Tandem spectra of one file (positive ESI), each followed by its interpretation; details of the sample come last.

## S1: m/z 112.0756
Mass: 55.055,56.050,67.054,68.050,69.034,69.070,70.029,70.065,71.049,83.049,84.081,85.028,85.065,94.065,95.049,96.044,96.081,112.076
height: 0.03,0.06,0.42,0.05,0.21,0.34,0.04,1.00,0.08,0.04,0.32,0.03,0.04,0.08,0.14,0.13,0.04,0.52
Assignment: Composition C6H10NO+; not identified further. This scan alone may not settle the call. Confidence 0.97. Retention time: 0.5 min.
Peaks: m/z 112.076 precursor; m/z 96.044 C5H6NO+; m/z 95.049 C6H7O+; m/z 94.065 C6H8N+; m/z 85.065 C5H9O+; m/z 84.081 C5H10N+; m/z 71.049 C4H7O+; m/z 70.065 C4H8N+; m/z 69.070 C5H9+; m/z 69.034 C4H5O+; m/z 68.050 C4H6N+; m/z 67.054 C5H7+; m/z 56.050 C3H6N+

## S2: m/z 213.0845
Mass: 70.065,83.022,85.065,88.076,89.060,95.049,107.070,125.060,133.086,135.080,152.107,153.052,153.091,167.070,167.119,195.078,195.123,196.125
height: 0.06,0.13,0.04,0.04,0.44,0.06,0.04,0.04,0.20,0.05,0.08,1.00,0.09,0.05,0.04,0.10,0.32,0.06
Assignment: Ion formula probably C7H14N2NaO4+. Another ion of the same compound would help confirm this. Confidence 0.66. Retention time: 0.5 min.
Peaks: m/z 153.052 C6H10NaO3+; m/z 133.086 C6H13O3+; m/z 125.060 C7H9O2+; m/z 107.070 C4H11O3+; m/z 95.049 C6H7O+; m/z 89.060 C4H9O2+; m/z 70.065 C4H8N+

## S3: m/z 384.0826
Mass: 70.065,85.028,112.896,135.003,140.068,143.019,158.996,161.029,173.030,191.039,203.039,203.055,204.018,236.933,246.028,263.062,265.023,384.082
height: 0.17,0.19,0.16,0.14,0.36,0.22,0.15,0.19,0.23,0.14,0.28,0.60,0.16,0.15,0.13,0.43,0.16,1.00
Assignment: Ion formula probably C16H14ClF3N5O+. Confidence 0.58. Retention time: 0.3 min.
Peaks: m/z 384.082 precursor; m/z 203.039 C8H9ClFN2O+; m/z 191.039 C7H9ClFN2O+; m/z 161.029 C3H8ClF2N2O+; m/z 143.019 C3H6ClF2N2+; m/z 140.068 C5H9F3N+; m/z 70.065 C4H8N+
Possible structures for C16H13ClF3N5O [M+H]+ (probability): CC(c1ncnc(Cl)c1F)C(O)(Cn1cncn1)c1ccc(F)cc1F, p=0.38; not listed, p=0.62

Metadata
Acquired on: Q Exactive
Run type: pooled QC
Method: C18 positive ESI Q Exactive Plus
Dataset: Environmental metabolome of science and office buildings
